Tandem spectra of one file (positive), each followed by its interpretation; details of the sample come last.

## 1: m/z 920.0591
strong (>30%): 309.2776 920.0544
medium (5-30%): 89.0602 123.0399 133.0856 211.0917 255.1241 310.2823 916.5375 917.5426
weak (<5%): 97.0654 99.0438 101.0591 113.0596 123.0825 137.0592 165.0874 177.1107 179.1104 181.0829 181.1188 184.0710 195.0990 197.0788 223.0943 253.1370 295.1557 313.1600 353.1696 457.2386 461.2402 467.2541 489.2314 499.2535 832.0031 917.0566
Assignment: Small ions: 133.0856 C6H13O3+, 113.0596 C6H9O2+, 99.0438 C5H7O2+, 89.0602 C4H9O2+. Commonly read as 133.0856 (polyethylene glycol unit), 89.0602 (polyethylene glycol unit), though other structures fit. RT 8.1 min.

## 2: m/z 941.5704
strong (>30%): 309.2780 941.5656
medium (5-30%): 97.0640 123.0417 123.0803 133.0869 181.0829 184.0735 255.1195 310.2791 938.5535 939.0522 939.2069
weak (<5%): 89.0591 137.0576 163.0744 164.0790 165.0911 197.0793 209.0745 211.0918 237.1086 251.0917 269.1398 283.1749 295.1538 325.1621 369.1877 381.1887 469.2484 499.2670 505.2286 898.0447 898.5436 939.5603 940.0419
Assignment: Small ions: 165.0911 C10H13O2+, 89.0591 C4H9O2+. RT 8.1 min.

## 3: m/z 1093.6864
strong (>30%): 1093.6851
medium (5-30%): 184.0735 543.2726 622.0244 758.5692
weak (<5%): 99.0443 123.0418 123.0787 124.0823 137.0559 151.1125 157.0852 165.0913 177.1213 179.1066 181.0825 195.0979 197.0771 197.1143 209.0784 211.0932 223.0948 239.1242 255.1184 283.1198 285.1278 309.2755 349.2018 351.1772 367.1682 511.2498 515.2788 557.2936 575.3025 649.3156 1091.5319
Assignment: Small ions: 165.0913 C10H13O2+, 99.0443 C5H7O2+. RT 8.7 min.

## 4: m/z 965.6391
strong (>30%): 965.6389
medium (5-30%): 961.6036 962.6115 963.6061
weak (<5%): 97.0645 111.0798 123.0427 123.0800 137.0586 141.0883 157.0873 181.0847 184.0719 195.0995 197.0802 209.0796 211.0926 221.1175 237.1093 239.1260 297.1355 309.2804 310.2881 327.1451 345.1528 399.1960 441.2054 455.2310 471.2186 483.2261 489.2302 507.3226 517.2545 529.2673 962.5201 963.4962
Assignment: Small ions: 97.0645 C6H9O+. RT 8.8 min.

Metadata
Organism listed for the study: Homo sapiens
Instrument: maXis
Method: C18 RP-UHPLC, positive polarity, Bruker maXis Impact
Extract: ethanol
Title: CIAO C18-LC-MS/MS Positive Polarity
MassIVE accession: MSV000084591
